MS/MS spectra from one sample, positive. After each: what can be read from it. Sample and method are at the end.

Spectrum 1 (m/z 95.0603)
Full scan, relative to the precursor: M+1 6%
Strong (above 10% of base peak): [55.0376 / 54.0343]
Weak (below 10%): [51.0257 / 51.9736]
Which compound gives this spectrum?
Ion formula probably C5H7N2+. Some main peaks are unassigned, so the spectrum may be mixed. Retention 31.3 min. CE 53.

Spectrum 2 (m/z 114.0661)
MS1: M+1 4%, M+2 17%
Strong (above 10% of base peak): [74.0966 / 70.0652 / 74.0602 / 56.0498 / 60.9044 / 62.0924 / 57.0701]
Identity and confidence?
Ion formula probably C4H8N3O+. This scan alone may not settle the call. Retention 30.5 min. CE 53.

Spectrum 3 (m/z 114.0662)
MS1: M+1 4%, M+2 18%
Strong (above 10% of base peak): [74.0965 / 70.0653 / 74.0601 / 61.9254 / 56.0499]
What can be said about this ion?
Ion formula C4H8N3O+; adduct and structure open. This scan alone may not settle the call. Some main peaks are unassigned, so the spectrum may be mixed. Retention 30.8 min. CE 53.

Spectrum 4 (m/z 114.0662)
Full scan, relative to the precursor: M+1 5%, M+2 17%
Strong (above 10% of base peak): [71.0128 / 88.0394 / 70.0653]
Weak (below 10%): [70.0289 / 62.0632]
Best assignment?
Likely formula C4H7N3O ([M+H]+, ion C4H8N3O+). Retention 30.2 min. CE 53.

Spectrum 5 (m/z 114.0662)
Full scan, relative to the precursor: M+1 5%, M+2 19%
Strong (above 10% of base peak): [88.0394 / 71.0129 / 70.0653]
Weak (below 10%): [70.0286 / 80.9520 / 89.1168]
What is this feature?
Ion formula C4H8N3O+; adduct and structure open. This scan alone may not settle the call. Retention 30.9 min. CE 53.

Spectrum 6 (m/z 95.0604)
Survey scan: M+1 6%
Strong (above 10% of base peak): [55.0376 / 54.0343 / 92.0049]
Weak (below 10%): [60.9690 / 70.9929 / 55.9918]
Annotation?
Ion formula C5H7N2+; adduct and structure open. Some main peaks are unassigned, so the spectrum may be mixed. Retention 32.8 min. CE 53.

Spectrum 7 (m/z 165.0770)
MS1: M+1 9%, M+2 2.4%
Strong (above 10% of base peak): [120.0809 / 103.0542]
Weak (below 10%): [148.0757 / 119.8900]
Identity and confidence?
Ion formula C7H9N4O+; adduct and structure open. This scan alone may not settle the call. Some main peaks are unassigned, so the spectrum may be mixed. Retention 32.9 min. CE 53.

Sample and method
Species: Mus musculus
Instrument: Thermo Q Exactive Orbitrap
Time: 4 h after injection
Treatment: vehicle (saline)
Material: duodenum intestinal content
Sample: chromatography: HILIC; Merck SeQuant ZIC-HILIC (150 x 2.1 mm, 5 µm); sample source: Intestinal content; treatment group: Vehicle
Project: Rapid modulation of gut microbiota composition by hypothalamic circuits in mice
